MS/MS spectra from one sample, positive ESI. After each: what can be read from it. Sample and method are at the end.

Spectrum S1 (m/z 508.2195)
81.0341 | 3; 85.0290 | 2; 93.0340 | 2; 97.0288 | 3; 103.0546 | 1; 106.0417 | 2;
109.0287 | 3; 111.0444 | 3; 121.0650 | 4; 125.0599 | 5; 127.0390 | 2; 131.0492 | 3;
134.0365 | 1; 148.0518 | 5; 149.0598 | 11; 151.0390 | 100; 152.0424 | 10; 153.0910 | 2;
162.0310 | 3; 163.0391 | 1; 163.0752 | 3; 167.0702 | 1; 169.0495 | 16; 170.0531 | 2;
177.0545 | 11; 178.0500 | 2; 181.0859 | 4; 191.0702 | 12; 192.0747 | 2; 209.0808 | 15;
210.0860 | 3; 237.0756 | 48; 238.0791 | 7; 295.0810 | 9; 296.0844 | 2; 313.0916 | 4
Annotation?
Best ion formula, uncertain: C25H34NO10+. A better scan would help confirm this. Retention time: 3.0 min.
Annotated peaks: 121.0650 C8H9O+; 125.0599 C7H9O2+; 149.0598 C9H9O2+; 151.0390 C8H7O3+; 169.0495 C8H9O4+; 177.0545 C10H9O3+; 191.0702 C11H11O3+; 209.0808 C11H13O4+; 237.0756 C12H13O5+; 295.0810 C14H15O7+

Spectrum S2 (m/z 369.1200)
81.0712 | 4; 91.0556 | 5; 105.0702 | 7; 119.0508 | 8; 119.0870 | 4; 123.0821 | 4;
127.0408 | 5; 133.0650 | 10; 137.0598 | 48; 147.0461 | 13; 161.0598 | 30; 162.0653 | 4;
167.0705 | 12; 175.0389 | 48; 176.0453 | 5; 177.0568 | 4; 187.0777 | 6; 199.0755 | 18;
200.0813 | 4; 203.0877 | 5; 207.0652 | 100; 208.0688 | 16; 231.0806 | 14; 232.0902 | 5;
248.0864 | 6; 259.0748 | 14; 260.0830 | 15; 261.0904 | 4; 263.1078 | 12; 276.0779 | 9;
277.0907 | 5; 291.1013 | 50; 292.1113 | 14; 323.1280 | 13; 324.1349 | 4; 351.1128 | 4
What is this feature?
Best ion formula, uncertain: C17H21O9+. A better scan would help confirm this. Retention time: 3.1 min.
Ranked candidates for C17H22O10 [M+H-H2O]+: COc1cc(C=CC(=O)OCC2OC(O)C(O)C(O)C2O)cc(OC)c1O: 0.09; Sinapoylhexoside, COc1cc(C=CC(=O)OC2OC(CO)C(O)C(O)C2O)cc(OC)c1O: 0.09; COc1cc(C=CC(=O)OCC(O)C(O)C(O)C(O)C=O)cc(OC)c1O: 0.04; something else: 0.78
Annotated peaks: 105.0702 C8H9+; 133.0650 C9H9O+; 137.0598 C8H9O2+; 161.0598 C10H9O2+; 167.0705 C9H11O3+; 175.0389 C10H7O3+; 199.0755 C13H11O2+; 207.0652 C11H11O4+

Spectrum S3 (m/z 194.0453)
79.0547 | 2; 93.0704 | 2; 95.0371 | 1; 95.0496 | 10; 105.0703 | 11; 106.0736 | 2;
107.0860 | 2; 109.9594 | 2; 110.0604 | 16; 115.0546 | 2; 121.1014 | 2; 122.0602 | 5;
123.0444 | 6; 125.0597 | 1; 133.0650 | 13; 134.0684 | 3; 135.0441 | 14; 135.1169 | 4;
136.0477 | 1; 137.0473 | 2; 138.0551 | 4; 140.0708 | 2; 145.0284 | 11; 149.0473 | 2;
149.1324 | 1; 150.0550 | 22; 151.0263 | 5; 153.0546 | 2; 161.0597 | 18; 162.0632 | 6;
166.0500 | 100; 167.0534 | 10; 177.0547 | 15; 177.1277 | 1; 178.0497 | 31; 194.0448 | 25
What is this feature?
Ion formula C9H8NO4+; adduct and structure open. Retention time: 3.1 min.
Ranked candidates: DIMBOA, COc1ccc2c(c1)OC(O)C(=O)N2O as [M+H-H2O]+: 0.30; 6-methoxy-2-oxo-1,3-benzoxazole-3-carbaldehyde, COc1ccc2c(c1)oc(=O)n2C=O as [M+H]+: 0.05; something else: 0.65
Annotated peaks: 95.0496 C6H7O+ (loss of C3HNO3); 110.0604 C6H8NO+ (loss of C3O3); 122.0602 C7H8NO+ (loss of C2O3); 123.0444 C7H7O2+ (loss of C2HNO2); 135.0441 C8H7O2+ (loss of CHNO2); 150.0550 C8H8NO2+ (loss of CO2); 166.0500 C8H8NO3+ (loss of CO); 194.0448 C9H8NO4+ precursor

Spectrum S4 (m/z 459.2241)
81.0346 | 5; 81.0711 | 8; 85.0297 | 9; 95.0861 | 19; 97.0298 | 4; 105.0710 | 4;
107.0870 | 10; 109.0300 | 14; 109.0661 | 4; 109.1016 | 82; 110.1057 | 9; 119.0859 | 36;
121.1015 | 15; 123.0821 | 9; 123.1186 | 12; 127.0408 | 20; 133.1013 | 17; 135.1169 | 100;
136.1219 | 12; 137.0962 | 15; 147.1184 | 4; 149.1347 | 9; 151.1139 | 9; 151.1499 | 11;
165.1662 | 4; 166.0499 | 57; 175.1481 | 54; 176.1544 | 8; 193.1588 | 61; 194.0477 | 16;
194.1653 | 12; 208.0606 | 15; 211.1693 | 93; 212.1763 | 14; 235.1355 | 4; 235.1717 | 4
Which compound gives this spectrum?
[M+H]+ of C22H34O10; a weak lead is CC1=CC(=O)CC(C)(C)C1CCC(C)OC1OC(COC(=O)CC(=O)O)C(O)C(O)C1O or something close to it. Retention time: 3.1 min.
Ranked candidates for C22H34O10 [M+H]+: CC1=CC(=O)CC(C)(C)C1CCC(C)OC1OC(COC(=O)CC(=O)O)C(O)C(O)C1O: 0.67; something else: 0.33
Annotated peaks: 81.0346 C5H5O+; 95.0861 C7H11+; 105.0710 C8H9+; 109.1016 C8H13+; 119.0859 C9H11+; 121.1015 C9H13+; 133.1013 C10H13+; 135.1169 C10H15+; 137.0962 C9H13O+; 175.1481 C13H19+; 193.1588 C13H21O+; 211.1693 C13H23O2+

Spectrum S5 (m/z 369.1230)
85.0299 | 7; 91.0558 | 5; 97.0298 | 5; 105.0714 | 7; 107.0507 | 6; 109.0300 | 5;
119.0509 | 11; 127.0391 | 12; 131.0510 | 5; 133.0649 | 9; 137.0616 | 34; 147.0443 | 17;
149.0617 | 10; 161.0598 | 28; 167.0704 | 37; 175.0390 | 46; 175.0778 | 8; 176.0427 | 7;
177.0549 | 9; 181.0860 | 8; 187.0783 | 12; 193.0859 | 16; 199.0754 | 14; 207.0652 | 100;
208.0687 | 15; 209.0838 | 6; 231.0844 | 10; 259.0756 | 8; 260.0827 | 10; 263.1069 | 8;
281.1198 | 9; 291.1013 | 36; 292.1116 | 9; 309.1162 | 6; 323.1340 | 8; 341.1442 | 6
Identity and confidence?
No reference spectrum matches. Ranked ion formulas (unconfirmed): C15H21N4O5S+ (score 0.48, explains 96%). Retention time: 3.0 min.

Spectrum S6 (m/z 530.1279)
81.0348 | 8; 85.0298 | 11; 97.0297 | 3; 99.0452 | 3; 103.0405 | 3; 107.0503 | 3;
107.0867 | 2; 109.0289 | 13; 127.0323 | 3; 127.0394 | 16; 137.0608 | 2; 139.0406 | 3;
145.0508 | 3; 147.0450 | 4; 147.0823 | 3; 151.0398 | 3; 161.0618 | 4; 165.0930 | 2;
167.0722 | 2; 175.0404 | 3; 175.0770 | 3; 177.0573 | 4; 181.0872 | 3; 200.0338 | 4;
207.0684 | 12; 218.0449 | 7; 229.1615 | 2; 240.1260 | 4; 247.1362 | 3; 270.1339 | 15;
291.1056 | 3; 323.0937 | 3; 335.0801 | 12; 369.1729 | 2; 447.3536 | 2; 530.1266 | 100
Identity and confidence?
Ion C23H25NNaO12+, likely [M+Na]+ of C23H25NO12; structure open. Another ion of the same compound would help confirm this. Retention time: 3.0 min.
Annotated peaks: 99.0452 C5H7O2+; 107.0503 C7H7O+; 107.0867 C8H11+; 109.0289 C6H5O2+; 127.0394 C6H7O3+; 137.0608 C8H9O2+; 139.0406 C8H6NNa+•; 145.0508 C6H9O4+; 147.0450 C9H7O2+; 151.0398 C8H7O3+; 175.0404 C11H6NNa+•; 177.0573 C13H7N+•; 181.0872 C10H13O3+; 200.0338 C11H6NO3+; 207.0684 C14H9NO+•; 218.0449 C11H8NO4+; 247.1362 C18H17N+•; 270.1339 C13H20NO5+; 323.0937 C19H15O5+; 530.1266 C23H25NNaO12+ precursor

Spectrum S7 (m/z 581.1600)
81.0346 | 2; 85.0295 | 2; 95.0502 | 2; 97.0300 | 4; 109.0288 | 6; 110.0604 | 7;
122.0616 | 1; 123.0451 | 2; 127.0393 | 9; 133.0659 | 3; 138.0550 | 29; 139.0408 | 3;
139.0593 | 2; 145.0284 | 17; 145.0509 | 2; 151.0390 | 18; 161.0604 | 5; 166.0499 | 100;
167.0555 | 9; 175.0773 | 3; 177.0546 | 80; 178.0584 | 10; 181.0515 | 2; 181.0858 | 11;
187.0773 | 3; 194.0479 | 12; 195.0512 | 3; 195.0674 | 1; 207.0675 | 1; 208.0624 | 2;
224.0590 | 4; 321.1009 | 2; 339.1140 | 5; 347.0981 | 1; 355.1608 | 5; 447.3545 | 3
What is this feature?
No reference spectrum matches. No confident formula. Low-mass fragments fit 127.0393 C6H7O3+, 110.0604 C6H8NO+, 109.0288 C6H5O2+. Retention time: 3.1 min.

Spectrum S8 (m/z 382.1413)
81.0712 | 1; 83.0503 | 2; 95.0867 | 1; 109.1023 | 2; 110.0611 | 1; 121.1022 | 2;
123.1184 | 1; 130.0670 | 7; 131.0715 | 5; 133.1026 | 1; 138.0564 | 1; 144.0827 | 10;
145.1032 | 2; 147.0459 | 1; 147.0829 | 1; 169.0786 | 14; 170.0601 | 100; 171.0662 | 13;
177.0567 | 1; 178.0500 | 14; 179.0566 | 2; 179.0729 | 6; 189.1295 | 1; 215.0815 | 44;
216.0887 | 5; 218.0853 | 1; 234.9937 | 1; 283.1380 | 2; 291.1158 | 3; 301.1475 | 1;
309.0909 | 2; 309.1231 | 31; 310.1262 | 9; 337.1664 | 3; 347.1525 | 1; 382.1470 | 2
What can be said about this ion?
Ion C20H20N3O5+, likely [M+H]+ of C20H19N3O5; structure open. Retention time: 3.1 min.
Annotated peaks: 131.0715 C6H11O3+; 170.0601 C11H8NO+; 178.0500 C9H8NO3+; 215.0815 C12H11N2O2+; 309.1231 C18H17N2O3+ (loss of C2H3NO2)

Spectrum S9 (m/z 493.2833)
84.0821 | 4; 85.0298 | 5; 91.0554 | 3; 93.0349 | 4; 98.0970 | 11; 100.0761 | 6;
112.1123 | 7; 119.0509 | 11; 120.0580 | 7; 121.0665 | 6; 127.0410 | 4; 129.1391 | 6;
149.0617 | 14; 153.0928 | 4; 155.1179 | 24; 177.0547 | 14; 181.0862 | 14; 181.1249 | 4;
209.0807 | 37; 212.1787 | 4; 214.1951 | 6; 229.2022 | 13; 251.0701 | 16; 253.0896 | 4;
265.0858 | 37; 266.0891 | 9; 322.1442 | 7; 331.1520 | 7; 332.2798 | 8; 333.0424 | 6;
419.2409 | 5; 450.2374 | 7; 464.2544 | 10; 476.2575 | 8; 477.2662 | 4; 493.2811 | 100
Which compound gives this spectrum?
Ion C28H37N4O4+, likely [M+H]+ of C28H36N4O4; structure open. A better scan would help confirm this. Retention time: 3.1 min.
Ranked candidates for C28H36N4O4 [M+H]+: O=C1C2c3cc(ccc3OC2c2ccc(O)cc2)C2CC(O)=NCCCN1CCCCNCCCN2: 0.28; O=C1CC2NCCCNCCCCN(CCCN1)C(=O)C=Cc1ccc(O)c(c1)Oc1ccc2cc1: 0.08; O=C1CC2NCCCNCCCCN(CCCN1)C(=O)C1c3c(cccc32)OC1c1ccc(O)cc1: 0.04; something else: 0.60
Annotated peaks: 91.0554 C7H7+; 98.0970 C6H12N+; 100.0761 C5H10NO+; 112.1123 C7H14N+; 120.0580 C8H8O+•; 129.1391 C7H17N2+; 155.1179 C8H15N2O+; 177.0547 C10H9O3+; 181.0862 C10H13O3+; 209.0807 C11H13O4+; 229.2022 C11H25N4O+; 251.0701 C16H11O3+; 265.0858 C17H13O3+; 322.1442 C20H20NO3+; 331.1520 C17H21N3O4+•; 464.2544 C27H34N3O4+ (loss of CH3N); 476.2575 C28H34N3O4+ (loss of NH3); 493.2811 C28H37N4O4+ precursor

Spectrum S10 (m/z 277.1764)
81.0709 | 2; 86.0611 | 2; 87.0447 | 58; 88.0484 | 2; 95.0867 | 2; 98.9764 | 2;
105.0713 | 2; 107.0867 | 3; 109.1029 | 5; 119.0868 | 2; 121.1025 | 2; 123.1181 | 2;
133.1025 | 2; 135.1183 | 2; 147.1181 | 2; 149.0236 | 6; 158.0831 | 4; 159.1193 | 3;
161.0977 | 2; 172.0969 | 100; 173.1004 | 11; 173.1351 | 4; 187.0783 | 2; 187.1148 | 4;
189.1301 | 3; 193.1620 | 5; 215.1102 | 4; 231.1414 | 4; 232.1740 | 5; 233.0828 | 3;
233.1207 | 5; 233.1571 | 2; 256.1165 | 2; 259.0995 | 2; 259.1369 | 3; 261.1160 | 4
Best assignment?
Best ion formula, uncertain: C12H25N2O5+. A better scan would help confirm this. Retention time: 3.1 min.
Annotated peaks: 87.0447 C4H7O2+; 149.0236 C8H5O3+; 172.0969 C8H14NO3+

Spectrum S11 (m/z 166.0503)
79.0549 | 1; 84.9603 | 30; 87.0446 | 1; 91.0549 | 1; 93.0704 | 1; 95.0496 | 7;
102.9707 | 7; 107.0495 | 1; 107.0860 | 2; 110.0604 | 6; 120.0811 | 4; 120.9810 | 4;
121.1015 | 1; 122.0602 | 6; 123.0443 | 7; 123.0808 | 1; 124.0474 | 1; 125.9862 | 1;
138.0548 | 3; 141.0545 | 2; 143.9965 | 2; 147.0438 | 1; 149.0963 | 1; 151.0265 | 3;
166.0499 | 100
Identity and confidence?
Ion formula C8H8NO3+; adduct and structure open. May be an in-source fragment. Retention time: 3.1 min.

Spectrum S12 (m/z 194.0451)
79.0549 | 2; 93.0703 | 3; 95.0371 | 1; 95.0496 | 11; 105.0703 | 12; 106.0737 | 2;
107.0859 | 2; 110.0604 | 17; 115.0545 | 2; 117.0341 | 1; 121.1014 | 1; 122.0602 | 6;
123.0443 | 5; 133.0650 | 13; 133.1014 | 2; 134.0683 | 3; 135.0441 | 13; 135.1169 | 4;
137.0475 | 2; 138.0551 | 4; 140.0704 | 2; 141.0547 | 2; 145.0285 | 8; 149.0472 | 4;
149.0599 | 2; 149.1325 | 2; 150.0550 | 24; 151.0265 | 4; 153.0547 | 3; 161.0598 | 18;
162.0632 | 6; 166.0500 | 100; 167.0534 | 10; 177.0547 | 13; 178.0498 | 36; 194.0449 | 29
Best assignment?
Ion formula C9H8NO4+; adduct and structure open. Retention time: 3.0 min.
Ranked candidates: DIMBOA, COc1ccc2c(c1)OC(O)C(=O)N2O as [M+H-H2O]+: 0.30; 6-methoxy-2-oxo-1,3-benzoxazole-3-carbaldehyde, COc1ccc2c(c1)oc(=O)n2C=O as [M+H]+: 0.05; something else: 0.65
Annotated peaks: 95.0496 C6H7O+ (loss of C3HNO3); 110.0604 C6H8NO+ (loss of C3O3); 122.0602 C7H8NO+ (loss of C2O3); 123.0443 C7H7O2+ (loss of C2HNO2); 135.0441 C8H7O2+ (loss of CHNO2); 138.0551 C7H8NO2+ (loss of C2O2); 150.0550 C8H8NO2+ (loss of CO2); 166.0500 C8H8NO3+ (loss of CO); 194.0449 C9H8NO4+ precursor

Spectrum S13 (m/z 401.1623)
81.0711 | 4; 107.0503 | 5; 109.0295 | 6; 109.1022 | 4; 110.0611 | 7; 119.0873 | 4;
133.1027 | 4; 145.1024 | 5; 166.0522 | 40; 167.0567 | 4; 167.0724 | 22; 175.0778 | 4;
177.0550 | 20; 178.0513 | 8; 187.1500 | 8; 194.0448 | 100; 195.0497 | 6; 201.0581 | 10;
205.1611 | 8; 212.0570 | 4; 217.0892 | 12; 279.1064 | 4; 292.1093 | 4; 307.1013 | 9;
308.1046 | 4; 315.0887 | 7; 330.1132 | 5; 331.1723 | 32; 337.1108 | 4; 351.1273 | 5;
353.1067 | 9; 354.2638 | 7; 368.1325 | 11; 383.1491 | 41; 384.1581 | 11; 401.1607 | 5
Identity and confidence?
Reads as calcium adduct ion (CaC17H28N3O4Na+). Retention time: 3.1 min.

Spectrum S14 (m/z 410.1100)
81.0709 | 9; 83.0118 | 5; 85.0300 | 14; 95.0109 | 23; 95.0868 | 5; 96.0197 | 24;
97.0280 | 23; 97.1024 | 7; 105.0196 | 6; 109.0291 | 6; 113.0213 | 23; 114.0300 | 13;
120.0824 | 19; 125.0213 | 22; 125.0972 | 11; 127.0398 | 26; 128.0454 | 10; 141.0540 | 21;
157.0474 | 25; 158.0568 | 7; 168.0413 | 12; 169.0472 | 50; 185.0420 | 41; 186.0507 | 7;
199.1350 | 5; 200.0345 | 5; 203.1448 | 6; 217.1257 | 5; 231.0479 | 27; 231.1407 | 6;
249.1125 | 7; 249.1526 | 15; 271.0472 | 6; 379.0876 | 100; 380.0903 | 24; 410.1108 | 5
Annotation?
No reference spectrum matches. No confident formula. Low-mass fragments fit 127.0398 C6H7O3+, 125.0972 C8H13O+, 109.0291 C6H5O2+, 81.0709 C6H9+. Retention time: 3.1 min.

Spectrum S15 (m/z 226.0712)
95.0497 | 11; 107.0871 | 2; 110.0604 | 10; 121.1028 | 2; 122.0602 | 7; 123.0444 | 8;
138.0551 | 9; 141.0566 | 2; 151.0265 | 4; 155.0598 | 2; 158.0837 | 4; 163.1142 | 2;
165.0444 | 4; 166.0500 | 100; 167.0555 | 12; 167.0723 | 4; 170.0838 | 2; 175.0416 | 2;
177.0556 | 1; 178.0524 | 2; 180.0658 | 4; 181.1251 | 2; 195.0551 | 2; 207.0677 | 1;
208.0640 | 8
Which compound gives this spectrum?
[M+H]+ of C10H11NO5; best candidate, uncertain: HDMBOA, COc1ccc2c(c1)OC(O)C(=O)N2OC. Retention time: 3.0 min.
Ranked candidates for C10H11NO5 [M+H]+: HDMBOA, COc1ccc2c(c1)OC(O)C(=O)N2OC: 0.65; 4-hydroxy-2,7-dimethoxy-1,4-benzoxazin-3-one, COc1ccc2c(c1)OC(OC)C(=O)N2O: 0.04; COC(=O)C(=O)Nc1cc(OC)ccc1O (in silico): 0.03; something else: 0.28
Annotated peaks: 95.0497 C6H7O+; 110.0604 C6H8NO+; 122.0602 C7H8NO+; 123.0444 C7H7O2+; 138.0551 C7H8NO2+ (loss of C3H4O3); 166.0500 C8H8NO3+ (loss of C2H4O2); 180.0658 C9H10NO3+ (loss of CH2O2)

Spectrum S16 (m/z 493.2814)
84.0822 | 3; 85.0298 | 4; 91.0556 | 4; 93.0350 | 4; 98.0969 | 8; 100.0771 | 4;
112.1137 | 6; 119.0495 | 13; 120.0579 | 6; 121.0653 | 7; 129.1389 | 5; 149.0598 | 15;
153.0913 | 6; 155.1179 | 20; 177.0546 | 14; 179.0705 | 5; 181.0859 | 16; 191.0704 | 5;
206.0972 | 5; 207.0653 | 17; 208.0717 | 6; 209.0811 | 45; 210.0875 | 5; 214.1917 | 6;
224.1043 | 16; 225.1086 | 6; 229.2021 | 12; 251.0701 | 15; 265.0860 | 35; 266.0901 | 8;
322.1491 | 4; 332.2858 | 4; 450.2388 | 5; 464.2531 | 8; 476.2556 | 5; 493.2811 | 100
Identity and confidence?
[M+H]+ of C28H36N4O4; a weak lead is O=C1C2c3cc(ccc3OC2c2ccc(O)cc2)C2CC(O)=NCCCN1CCCCNCCCN2 or something close to it. Retention time: 3.0 min.
Ranked candidates for C28H36N4O4 [M+H]+: O=C1C2c3cc(ccc3OC2c2ccc(O)cc2)C2CC(O)=NCCCN1CCCCNCCCN2: 0.38; O=C1CC2NCCCNCCCCN(CCCN1)C(=O)C=Cc1ccc(O)c(c1)Oc1ccc2cc1: 0.12; O=C1CC2NCCCNCCCCN(CCCN1)C(=O)C1c3c(cccc32)OC1c1ccc(O)cc1: 0.06; something else: 0.44
Annotated peaks: 98.0969 C6H12N+; 119.0495 C8H7O+; 120.0579 C8H8O+•; 121.0653 C8H9O+; 129.1389 C7H17N2+; 149.0598 C9H9O2+; 153.0913 C9H13O2+; 155.1179 C8H15N2O+; 177.0546 C10H9O3+; 179.0705 C10H11O3+; 181.0859 C10H13O3+; 191.0704 C11H11O3+; 206.0972 C15H12N+; 207.0653 C11H11O4+; 208.0717 C9H10N3O3+; 209.0811 C11H13O4+; 210.0875 C9H12N3O3+; 214.1917 C11H24N3O+; 224.1043 C10H14N3O3+; 229.2021 C11H25N4O+; 251.0701 C16H11O3+; 265.0860 C17H13O3+; 450.2388 C26H32N3O4+ (loss of C2H5N); 476.2556 C28H34N3O4+ (loss of NH3); 493.2811 C28H37N4O4+ precursor

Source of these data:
Sample origin: Zea mays
Instrument: Q-Exactive
This injection: health: healthy; method: Q-Exactive LC-MS/MS
Study: 3D-Maize I
Tags: Maize, Metabolomics, LC-MS/MS
